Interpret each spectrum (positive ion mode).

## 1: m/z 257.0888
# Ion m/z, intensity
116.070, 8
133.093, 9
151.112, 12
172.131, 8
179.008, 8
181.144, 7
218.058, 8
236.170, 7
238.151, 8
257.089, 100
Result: Tentative composition C12H14N2NaO3+. This ion alone may not settle the call. Retention 2.6 min.

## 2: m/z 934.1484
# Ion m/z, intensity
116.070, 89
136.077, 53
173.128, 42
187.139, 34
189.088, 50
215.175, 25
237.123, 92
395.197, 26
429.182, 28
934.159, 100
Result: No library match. No formula scored well. Low-mass fragments fit 173.128 C8H17N2O2+. Retention 4.3 min.

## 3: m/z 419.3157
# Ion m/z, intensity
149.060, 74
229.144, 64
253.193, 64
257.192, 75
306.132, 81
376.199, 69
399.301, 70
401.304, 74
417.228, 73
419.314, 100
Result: Tentative composition C26H43O4+. Some main peaks are unassigned, so the spectrum may be mixed. Retention 3.9 min.

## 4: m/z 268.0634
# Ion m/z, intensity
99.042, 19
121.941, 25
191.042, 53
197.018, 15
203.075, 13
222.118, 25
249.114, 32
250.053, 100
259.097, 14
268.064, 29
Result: Tentative composition C12H14NO4S+. Retention 2.7 min.

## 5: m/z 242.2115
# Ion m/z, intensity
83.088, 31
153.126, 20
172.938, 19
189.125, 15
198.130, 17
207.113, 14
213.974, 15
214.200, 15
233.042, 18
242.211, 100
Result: Tentative composition C14H28NO2+. Retention 4.8 min.

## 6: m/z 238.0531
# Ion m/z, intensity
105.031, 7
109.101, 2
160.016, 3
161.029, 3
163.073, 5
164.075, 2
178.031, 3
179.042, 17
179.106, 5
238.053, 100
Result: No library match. No formula scored well. Neutral losses: C2H4O2 to 178.031. Retention 2.9 min.

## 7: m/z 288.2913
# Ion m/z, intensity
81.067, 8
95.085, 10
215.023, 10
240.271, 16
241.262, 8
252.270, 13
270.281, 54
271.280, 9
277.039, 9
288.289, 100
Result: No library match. No formula scored well. Neutral losses: H2O to 270.281, 2 H2O to 252.270. Retention 5.2 min.

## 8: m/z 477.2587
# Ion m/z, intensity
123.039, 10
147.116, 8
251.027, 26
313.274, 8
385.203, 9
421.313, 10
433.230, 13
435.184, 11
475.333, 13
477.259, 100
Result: Tentative composition C21H43NaO8P+. This ion alone may not settle the call. Retention 5.7 min.

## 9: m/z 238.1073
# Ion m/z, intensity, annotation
123.048, 4, 
163.073, 8, 
164.070, 100, C9H10NO2+
165.074, 13, 
173.022, 4, 
179.098, 4, 
181.084, 4, 
182.081, 10, C9H12NO3+
220.094, 11, 
238.104, 9, 
Result: Likely formula C12H15NO4 ([M+H]+, ion C12H16NO4+). Retention 2.6 min.

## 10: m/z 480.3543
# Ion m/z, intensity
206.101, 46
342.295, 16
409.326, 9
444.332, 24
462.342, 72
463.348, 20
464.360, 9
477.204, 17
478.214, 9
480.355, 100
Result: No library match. No formula scored well. Neutral losses: H2O to 462.342, 2 H2O to 444.332. Retention 5.0 min.

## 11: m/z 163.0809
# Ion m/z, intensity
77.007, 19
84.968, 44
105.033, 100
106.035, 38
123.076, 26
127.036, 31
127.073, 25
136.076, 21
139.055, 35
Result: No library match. No formula scored well. Retention 1.2 min.

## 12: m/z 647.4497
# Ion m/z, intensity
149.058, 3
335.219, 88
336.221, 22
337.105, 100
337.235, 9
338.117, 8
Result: Composition C36H64NaO8+; not identified further. Retention 5.1 min.

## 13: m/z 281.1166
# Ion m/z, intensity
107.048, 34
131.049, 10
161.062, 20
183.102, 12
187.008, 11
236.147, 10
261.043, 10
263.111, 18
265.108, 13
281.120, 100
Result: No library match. No formula scored well. Retention 2.9 min.

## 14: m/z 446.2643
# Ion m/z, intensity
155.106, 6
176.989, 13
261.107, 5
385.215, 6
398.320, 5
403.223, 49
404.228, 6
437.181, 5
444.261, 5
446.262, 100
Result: Tentative composition C20H42NNaO6P+. Retention 5.5 min.

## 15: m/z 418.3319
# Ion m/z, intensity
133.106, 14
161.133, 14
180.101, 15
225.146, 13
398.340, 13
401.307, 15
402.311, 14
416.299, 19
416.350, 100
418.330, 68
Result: Tentative composition C26H44NO3+. Retention 4.4 min.

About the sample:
Organism: Homo sapiens
Mass spectrometer: maXis
Study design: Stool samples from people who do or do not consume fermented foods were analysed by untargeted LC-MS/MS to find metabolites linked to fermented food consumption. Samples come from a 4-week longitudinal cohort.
Material: feces
Study: Danone fermentation study
Keywords: fecal, fermentation, fermented foods
Accession: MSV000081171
